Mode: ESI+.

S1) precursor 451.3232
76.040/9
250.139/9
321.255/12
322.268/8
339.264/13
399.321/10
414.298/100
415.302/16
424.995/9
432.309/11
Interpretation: [M+H]+ of C26H43NO5; probably Glycoursodeoxycholic acid, CC(CCC(=O)NCC(=O)O)C1CCC2C3C(O)CC4CC(O)CCC4(C)C3CCC12C or a near isomer. What was isolated is the M+1 isotope of that ion. Retention 279 s.

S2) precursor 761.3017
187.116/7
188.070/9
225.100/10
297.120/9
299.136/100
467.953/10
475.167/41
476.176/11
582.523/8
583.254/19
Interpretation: Peaks explained: 476.176 C20H30NO12+, 299.136 C12H19N4O5+, 188.070 C11H10NO2+. Best ion formula, uncertain: C39H45N4O12+. Retention 293 s.
Possible structures for C39H44N4O12 [M+H]+ (probability): Bilirubin glucuronide, C=CC1=C(C)C(=Cc2[nH]c(Cc3[nH]c(C=C4NC(=O)C(C)=C4C=C)c(C)c3CCC(=O)O)c(CCC(=O)OC3OC(C(=O)O)C(O)C(O)C3O)c2C)NC1=O (22%); mono(glucosyluronic acid)bilirubin, C=CC1=C(C)C(=Cc2[nH]c(Cc3[nH]c(C=C4NC(=O)C(C)=C4C=C)c(C)c3CCC(=O)OC3OC(C(=O)O)C(O)C(O)C3O)c(CCC(=O)O)c2C)NC1=O (12%); C=CC1=C(C)C(=Cc2[nH]c(Cc3[nH]c(C=C4NC(=O)C(C)=C4C=C)c(C)c3CCC(=O)O)c(CCC(=O)OC3C(O)OC(C(=O)O)C(O)C3O)c2C)NC1=O (7%); C=CC1=C(C)C(=Cc2[nH]c(Cc3[nH]c(C=C4NC(=O)C(C)=C4C=C)c(C)c3CCC(=O)OC3C(O)C(O)OC(C(=O)O)C3O)c(CCC(=O)O)c2C)NC1=O (3%); none of these (56%)

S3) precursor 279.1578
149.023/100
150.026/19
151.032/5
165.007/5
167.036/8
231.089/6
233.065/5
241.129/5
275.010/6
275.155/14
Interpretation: C16H23O4+; most likely C16H22O4 as [M+H]+. No structure assigned. Class: Benzene and substituted derivatives. Retention 364 s.
Possible structures for C16H22O4 [M+H]+ (probability): Diisobutyl phthalate, CC(C)COC(=O)c1ccccc1C(=O)OCC(C)C (9%); Dibutyl phthalate, CCCCOC(=O)c1ccccc1C(=O)OCCCC (4%); Octyl hydrogen phthalate, CCCCCCCCOC(=O)c1ccccc1C(=O)O (3%); none of these (84%)

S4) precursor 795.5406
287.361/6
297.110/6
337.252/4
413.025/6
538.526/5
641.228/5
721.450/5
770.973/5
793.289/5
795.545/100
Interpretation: Best ion formula, uncertain: C39H80NaO14+. This ion alone may not settle the call. Retention 340 s.

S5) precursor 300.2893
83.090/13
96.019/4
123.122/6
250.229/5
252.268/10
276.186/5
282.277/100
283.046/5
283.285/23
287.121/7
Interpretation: Ion formula C18H38NO2+; adduct and structure open. A better scan would help confirm this. Retention 324 s.

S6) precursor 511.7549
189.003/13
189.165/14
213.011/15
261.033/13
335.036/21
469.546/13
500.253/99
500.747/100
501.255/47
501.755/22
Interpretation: Unassigned. Retention 278 s.

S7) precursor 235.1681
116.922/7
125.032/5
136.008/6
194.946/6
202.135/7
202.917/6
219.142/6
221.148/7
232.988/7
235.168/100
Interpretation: Best ion formula, uncertain: C15H23O2+. A better scan would help confirm this. Retention 344 s.

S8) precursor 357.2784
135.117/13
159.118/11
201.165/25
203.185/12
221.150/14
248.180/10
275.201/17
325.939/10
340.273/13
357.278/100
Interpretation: Assigned ions: 275.201 C18H27O2+, 201.165 C15H21+, 159.118 C12H15+, 135.117 C10H15+. Best ion formula, uncertain: C24H37O2+. Retention 262 s.

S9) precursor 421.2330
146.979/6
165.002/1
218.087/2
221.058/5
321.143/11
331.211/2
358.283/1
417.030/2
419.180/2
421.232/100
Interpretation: [M+Na]+ of C18H39O7P; best candidate, uncertain: Tri(butoxyethyl)phosphate, CCCCOCCOP(=O)(OCCOCCCC)OCCOCCCC. Retention 357 s.

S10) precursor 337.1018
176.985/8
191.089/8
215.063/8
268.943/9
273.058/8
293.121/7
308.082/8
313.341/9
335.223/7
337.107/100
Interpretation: Best ion formula, uncertain: C18H18NaO5+. This ion alone may not settle the call. Retention 320 s.

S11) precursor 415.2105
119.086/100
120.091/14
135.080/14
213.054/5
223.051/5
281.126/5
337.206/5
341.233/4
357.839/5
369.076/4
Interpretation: Assigned ions: 213.054 C13H9O3+, 135.080 C9H11O+, 119.086 C9H11+. Best ion formula, uncertain: C24H31O6+. Retention 301 s.

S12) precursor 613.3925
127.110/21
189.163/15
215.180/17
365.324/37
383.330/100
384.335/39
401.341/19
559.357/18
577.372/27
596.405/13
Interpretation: Precursor loses 2 H2O to 577.372. Peaks explained: 577.372 C33H53O8+, 401.341 C27H45O2+, 383.330 C27H43O+, 215.180 C16H23+, 189.163 C14H21+. Best ion formula, uncertain: C33H57O10+. Retention 290 s.
Possible structures for C33H56O10 [M+H]+ (probability): cholestane-3,7,12,25-tetrol-3-glucuronide, CC(CCCC(C)(C)O)C1CCC2C3C(O)CC4CC(OC5OC(C(=O)O)C(O)C(O)C5O)CCC4(C)C3CC(O)C12C (21%); none of these (79%)

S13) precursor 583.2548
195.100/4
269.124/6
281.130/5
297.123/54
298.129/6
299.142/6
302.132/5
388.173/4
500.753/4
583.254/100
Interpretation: Fragment formulas: 299.142 C22H19O+, 297.123 C17H17N2O3+, 281.130 C17H17N2O2+, 269.124 C11H17N4O4+. C33H35N4O6+; most likely C33H34N4O6 as [M+H]+. No structure assigned. Retention 277 s.
Possible structures for C33H34N4O6 [M+H]+ (probability): C=CC1=C(C)C(=O)NC1=Cc1[nH]c(Cc2[nH]c3c(c2CCC(=O)O)C(C)C2=C(C=C)C(=O)NC2=C3)c(CCC(=O)O)c1C (11%); none of these (89%)

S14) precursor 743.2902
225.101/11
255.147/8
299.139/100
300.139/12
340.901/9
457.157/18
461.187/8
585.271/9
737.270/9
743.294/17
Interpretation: Best ion formula, uncertain: C39H43N4O11+. A better scan would help confirm this. Retention 294 s.

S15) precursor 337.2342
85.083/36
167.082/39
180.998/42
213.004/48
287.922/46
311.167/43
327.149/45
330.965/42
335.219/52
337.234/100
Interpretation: Ion formula C18H34NaO4+; adduct and structure open. This ion alone may not settle the call. Retention 309 s.

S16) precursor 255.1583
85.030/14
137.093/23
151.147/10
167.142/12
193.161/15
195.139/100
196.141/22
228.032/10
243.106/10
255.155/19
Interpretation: Precursor loses C2H4O2 to 195.139. Ion formula C12H24NaO4+; adduct and structure open. A better scan would help confirm this. Retention 259 s.

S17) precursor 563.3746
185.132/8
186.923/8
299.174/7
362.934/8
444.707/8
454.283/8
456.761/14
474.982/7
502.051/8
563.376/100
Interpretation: Best ion formula, uncertain: C27H56NaO10+. This ion alone may not settle the call. Retention 275 s.

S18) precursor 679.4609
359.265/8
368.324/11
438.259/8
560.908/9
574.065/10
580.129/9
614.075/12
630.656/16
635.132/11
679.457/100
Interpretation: Best ion formula, uncertain: C33H68NaO12+. This ion alone may not settle the call. Retention 307 s.

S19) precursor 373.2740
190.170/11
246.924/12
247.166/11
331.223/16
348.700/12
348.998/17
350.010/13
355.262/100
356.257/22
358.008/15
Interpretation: Precursor loses H2O to 355.262. Best ion formula, uncertain: C24H37O3+. Some main peaks are unassigned, so the spectrum may be mixed. Retention 286 s.

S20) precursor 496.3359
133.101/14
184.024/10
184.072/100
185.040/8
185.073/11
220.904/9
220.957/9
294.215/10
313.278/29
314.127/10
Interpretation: Ion formula C24H51NO7P+; adduct and structure open. A better scan would help confirm this. Retention 355 s.

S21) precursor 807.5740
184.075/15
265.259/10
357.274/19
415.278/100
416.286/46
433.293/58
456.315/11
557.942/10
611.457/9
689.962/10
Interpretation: Ion formula C48H80NaO8+; adduct and structure open. A better scan would help confirm this. Retention 312 s.

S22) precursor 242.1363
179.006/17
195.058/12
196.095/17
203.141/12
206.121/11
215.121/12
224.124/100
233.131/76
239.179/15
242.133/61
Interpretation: Precursor loses H2O to 224.124, C2H6O to 196.095. Retention 274 s.

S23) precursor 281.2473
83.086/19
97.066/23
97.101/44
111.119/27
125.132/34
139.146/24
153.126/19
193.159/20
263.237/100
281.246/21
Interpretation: Precursor loses H2O to 263.237. Peaks explained: 263.237 C18H31O+, 193.159 C13H21O+, 125.132 C9H17+, 97.101 C7H13+, 83.086 C6H11+. Probably FA 18:2, C18H32O2, as [M+H]+. Retention 358 s.

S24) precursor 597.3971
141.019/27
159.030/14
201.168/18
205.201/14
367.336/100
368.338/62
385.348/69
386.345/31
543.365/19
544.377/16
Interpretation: Precursor loses 3 H2O to 543.365. Best ion formula, uncertain: C33H57O9+. A better scan would help confirm this. Retention 316 s.

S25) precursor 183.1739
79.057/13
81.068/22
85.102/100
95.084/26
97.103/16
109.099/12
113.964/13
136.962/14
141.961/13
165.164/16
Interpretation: Precursor loses H2O to 165.164. Peaks explained: 165.164 C12H21+, 97.103 C7H13+, 95.084 C7H11+, 85.102 C6H13+. C12H23O+; most likely C12H22O as [M+H]+. No structure assigned. Retention 366 s.
Possible structures for C12H22O [M+H]+ (probability): Geosmin, CC1CCCC2(C)CCCCC12O (13%); Toblerol J, CCCCCCC=CCC1CC1O (5%); 1-cyclohex-2-en-1-yl-2-methylpentan-3-ol, CCC(O)C(C)CC1C=CCCC1 (5%); none of these (77%)

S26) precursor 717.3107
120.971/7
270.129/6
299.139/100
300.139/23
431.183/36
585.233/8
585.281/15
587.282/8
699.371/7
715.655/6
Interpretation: Best ion formula, uncertain: C38H45N4O10+. A better scan would help confirm this. Retention 298 s.
Possible structures for C38H44N4O10 [M+H]+ (probability): C=CC1=C(C)C(=Cc2[nH]c(Cc3[nH]c(C=C4NC(=O)C(C)=C4C=C)c(C)c3CCC(=O)O)c(CCC(=O)OC3OCC(O)C(O)C3O)c2C)NC1=O (25%); C=CC1=C(C)C(=Cc2[nH]c(Cc3[nH]c(C=C4NC(=O)C(C)=C4C=C)c(C)c3CCC(=O)O)c(CCC(=O)OC3C(O)OCC(O)C3O)c2C)NC1=O (in silico) (3%); none of these (72%)

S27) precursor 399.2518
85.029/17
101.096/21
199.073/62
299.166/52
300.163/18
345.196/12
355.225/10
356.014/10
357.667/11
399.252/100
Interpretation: [M+H]+ of C18H39O7P; best candidate, uncertain: Tri(butoxyethyl)phosphate, CCCCOCCOP(=O)(OCCOCCCC)OCCOCCCC. Retention 357 s.

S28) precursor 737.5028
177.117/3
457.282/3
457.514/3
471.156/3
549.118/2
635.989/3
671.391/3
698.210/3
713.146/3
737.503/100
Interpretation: Ion formula C36H74NaO13+; adduct and structure open. This ion alone may not settle the call. Retention 325 s.

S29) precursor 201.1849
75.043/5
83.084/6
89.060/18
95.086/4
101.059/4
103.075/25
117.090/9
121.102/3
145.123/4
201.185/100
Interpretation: Precursor loses C4H8 to 145.123. C12H25O2+; most likely C12H24O2 as [M+H]+. No structure assigned. Retention 366 s.
Possible structures for C12H24O2 [M+H]+ (probability): Dodecanoic acid, CCCCCCCCCCCC(=O)O (30%); none of these (70%)

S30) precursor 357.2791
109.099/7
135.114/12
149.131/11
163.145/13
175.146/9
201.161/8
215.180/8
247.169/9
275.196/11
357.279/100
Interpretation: Fragment formulas: 247.169 C16H23O2+, 215.180 C16H23+, 149.131 C11H17+. Ion formula C24H37O2+; adduct and structure open. Retention 309 s.

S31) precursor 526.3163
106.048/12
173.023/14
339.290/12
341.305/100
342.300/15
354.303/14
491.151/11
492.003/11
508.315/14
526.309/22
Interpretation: Fragments: 342.300 C20H40NO3+, 341.305 C21H41O3+, 339.290 C21H39O3+. Probably LPS 18:0, C24H48NO9P, as [M+H]+. Retention 331 s.

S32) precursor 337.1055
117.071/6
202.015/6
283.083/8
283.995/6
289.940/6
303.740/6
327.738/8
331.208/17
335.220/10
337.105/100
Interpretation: Best ion formula, uncertain: C20H17O5+. A better scan would help confirm this. Retention 306 s.

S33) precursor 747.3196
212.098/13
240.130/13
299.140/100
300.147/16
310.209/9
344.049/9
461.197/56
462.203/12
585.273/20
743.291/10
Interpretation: Best ion formula, uncertain: C39H47N4O11+. A better scan would help confirm this. Retention 295 s.
Possible structures for C39H46N4O11 [M+H]+ (probability): C=CC1=C(C)C(=Cc2[nH]c(Cc3[nH]c(C=C4NC(=O)C(C)=C4C=C)c(C)c3CCC(=O)OCC3OC(O)C(O)C(O)C3O)c(CCC(=O)O)c2C)NC1=O (25%); C=CC1=C(C)C(=Cc2[nH]c(Cc3[nH]c(C=C4NC(=O)C(C)=C4C=C)c(C)c3CCC(=O)O)c(CCC(=O)OC3OC(CO)C(O)C(O)C3O)c2C)NC1=O (5%); none of these (70%)

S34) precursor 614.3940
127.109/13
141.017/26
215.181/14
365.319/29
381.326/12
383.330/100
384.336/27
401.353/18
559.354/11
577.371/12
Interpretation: Best ion formula, uncertain: C33H57O10+. What was isolated is the M+1 isotope of that ion. Retention 288 s.

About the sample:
Organism or sample type: Homo sapiens
Instrument: impact
Sample metadata: time: day 12; extract: ethanol-water (9:1); clinical group: healthy; material: feces; method: C18 reverse phase, ESI positive, Maxis Impact HD
Title: Malawi Legume Study
